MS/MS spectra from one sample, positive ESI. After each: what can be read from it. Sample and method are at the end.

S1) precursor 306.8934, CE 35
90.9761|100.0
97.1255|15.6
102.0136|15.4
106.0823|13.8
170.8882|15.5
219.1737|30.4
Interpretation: Reads as inorganic or metal-containing ion. This scan alone may not settle the call. (p = 0.78). Eluted at 534 s.

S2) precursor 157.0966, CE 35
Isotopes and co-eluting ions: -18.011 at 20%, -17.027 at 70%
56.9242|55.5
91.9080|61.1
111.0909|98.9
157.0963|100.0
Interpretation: The ion is C7H13N2O2+. Possibly formed in the source. Eluted at 535 s.

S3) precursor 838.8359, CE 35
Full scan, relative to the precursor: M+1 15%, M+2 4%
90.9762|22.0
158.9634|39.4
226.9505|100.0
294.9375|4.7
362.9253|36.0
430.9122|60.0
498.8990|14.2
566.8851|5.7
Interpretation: Probably not a sample metabolite as such: salt cluster ion, C12H8O20F6Na11+. This scan alone may not settle the call. (p = 0.88). Eluted at 536 s.

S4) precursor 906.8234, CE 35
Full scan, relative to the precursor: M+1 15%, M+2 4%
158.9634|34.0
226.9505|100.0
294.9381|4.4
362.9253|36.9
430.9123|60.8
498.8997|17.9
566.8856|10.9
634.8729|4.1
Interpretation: Probably not a sample metabolite as such: salt cluster ion, C13H13O26Na14+. (p = 0.90). Eluted at 536 s.

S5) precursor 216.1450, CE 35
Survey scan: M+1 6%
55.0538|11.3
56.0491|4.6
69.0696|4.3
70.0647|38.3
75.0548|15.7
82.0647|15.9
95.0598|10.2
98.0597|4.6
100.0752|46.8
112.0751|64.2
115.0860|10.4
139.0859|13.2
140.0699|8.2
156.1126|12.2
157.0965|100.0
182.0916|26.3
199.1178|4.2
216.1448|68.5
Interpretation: [M+H]+ of C8H17N5O2, probably NC(=O)CNC(=O)CCCCN=C(N)N. (p = 0.71). Eluted at 536 s.
Possible structures for C8H17N5O2 [M+H]+ (probability): NC(=O)CNC(=O)CCCCN=C(N)N (0.71) | NCC(=O)NC(C=O)CCCN=C(N)N (0.05) | other (0.24)
Annotated peaks: 55.0538: C4H7+ | 56.0491: C3H6N+ | 69.0696: C5H9+ | 70.0647: C4H8N+ | 75.0548: C2H7N2O+ | 82.0647: C5H8N+ | 95.0598: C5H7N2+ | 98.0597: C5H8NO+ | 100.0752: C5H10NO+ | 112.0751: C6H10NO+ | 115.0860: C5H11N2O+ | 139.0859: C7H11N2O+ | 156.1126: C7H14N3O+ | 157.0965: C7H13N2O2+ (*CCCCC(=O)NCC(N)=O) | 199.1178: C8H15N4O2+ | 216.1448: precursor

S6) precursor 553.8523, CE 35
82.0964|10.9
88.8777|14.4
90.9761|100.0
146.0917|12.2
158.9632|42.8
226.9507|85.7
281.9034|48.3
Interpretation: Reads as inorganic or metal-containing ion. (p = 0.80). Eluted at 536 s.

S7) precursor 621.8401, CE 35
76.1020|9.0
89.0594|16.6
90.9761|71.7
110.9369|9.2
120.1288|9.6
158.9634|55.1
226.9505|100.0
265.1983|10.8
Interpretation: Reads as inorganic or metal-containing ion. (p = 0.80). Eluted at 536 s.

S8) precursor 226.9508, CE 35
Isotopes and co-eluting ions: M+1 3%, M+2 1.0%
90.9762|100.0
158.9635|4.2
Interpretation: Probably not a sample metabolite as such: salt cluster ion, C3H3O6Na4+. (p = 0.97). Eluted at 537 s.

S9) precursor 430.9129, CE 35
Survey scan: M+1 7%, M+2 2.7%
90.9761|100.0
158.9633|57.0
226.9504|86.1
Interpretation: Probably not a sample metabolite as such: salt cluster ion, C6H6O12Na7+. (p = 0.84). Eluted at 537 s.

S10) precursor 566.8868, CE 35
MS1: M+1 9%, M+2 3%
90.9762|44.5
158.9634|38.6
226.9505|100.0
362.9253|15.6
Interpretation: Reads as inorganic or metal-containing ion. (p = 0.80). Eluted at 537 s.

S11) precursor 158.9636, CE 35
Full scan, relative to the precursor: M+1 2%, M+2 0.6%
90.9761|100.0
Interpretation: Reads as inorganic or metal-containing ion. (p = 0.65). Eluted at 538 s.

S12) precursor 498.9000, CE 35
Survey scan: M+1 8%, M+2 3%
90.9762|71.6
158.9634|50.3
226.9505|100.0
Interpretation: Probably not a sample metabolite as such: salt cluster ion, C7H3O10F6Na6+. (p = 0.96). Eluted at 538 s.

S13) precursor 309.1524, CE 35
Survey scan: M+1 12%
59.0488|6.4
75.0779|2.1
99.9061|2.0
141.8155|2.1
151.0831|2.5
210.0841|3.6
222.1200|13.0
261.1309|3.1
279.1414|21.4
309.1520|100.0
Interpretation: Likely formula C12H22N4O4 ([M+Na]+, ion C12H22N4NaO4+). (p = 0.84). Eluted at 538 s.
Annotated peaks: 59.0488: C3H7O+ | 151.0831: C6H12N2NaO+ | 210.0841: C7H13N3NaO3+ | 222.1200: C9H17N3NaO2+ | 261.1309: C11H18N4NaO2+ | 279.1414: C11H20N4NaO3+ | 309.1520: precursor

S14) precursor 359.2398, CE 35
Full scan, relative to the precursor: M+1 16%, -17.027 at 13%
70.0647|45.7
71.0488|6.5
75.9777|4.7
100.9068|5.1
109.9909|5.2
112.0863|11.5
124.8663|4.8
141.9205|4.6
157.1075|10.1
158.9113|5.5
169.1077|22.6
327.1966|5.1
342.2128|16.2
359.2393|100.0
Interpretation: Candidate ion formulas, none certain: C18H32N4NaO2+ (score 0.12, explains 61%). Neutral losses: NH3 to 342.2128. Eluted at 539 s.

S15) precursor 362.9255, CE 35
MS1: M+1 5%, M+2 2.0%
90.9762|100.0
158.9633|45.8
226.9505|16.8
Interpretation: Reads as inorganic or metal-containing ion. (p = 0.80). Eluted at 539 s.

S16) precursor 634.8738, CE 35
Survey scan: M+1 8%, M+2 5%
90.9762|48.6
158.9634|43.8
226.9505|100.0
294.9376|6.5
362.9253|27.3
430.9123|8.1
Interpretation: Reads as inorganic or metal-containing ion. (p = 0.80). Eluted at 540 s.

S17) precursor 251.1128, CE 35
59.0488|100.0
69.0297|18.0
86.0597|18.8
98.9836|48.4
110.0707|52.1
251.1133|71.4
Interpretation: No confident match or formula. The spectrum may be mixed. Eluted at 541 s.

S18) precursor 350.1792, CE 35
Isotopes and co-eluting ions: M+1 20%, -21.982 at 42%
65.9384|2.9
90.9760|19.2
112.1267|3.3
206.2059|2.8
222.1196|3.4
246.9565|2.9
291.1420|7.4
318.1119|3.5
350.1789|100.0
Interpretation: Ion formula probably C14H25N5NaO4+. Another ion of the same compound would help confirm this. Eluted at 541 s.

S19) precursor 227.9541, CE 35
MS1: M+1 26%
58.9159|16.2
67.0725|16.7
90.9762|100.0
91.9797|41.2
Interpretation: Reads as inorganic or metal-containing ion. (p = 0.80). Eluted at 542 s.

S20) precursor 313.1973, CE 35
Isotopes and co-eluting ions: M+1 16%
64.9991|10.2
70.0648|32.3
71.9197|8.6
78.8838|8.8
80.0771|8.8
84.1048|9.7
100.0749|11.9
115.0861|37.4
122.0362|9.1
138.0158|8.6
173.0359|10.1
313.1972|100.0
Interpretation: Likely formula C13H24N6O3 ([M+H]+, ion C13H25N6O3+). This scan alone may not settle the call. (p = 0.89). Eluted at 542 s.
Possible structures for C13H24N6O3 [M+H]+ (probability): NC(=O)C1CCCN1C(=O)CNC(=O)CCCCN=C(N)N (in silico) (0.17) | other (0.83)
Annotated peaks: 70.0648: C4H8N+ | 100.0749: C5H10NO+ | 115.0861: C5H11N2O+ | 122.0362: C7H6O2+• | 138.0158: C4H2N4O2+• | 313.1972: precursor

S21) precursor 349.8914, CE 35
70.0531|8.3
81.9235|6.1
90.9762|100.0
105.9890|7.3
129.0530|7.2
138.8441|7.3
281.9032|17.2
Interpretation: Reads as inorganic or metal-containing ion. (p = 0.65). Eluted at 543 s.

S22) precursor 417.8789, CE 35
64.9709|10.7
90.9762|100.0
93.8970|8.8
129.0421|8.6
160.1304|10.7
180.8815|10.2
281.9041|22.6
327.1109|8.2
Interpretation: Reads as inorganic or metal-containing ion. (p = 0.65). Eluted at 543 s.

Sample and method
Organism: Homo sapiens
MS platform: Obitrap ID-X Tribrid
Study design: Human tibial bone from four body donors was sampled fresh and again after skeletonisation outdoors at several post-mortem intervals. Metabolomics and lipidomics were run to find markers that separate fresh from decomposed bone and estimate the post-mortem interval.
Time: 790 days post-mortem
Method: HILIC, positive ESI, metabolomics
Decomposition stage: Skeletonised
Clinical group: deceased body donor
Material: tibial bone
Project: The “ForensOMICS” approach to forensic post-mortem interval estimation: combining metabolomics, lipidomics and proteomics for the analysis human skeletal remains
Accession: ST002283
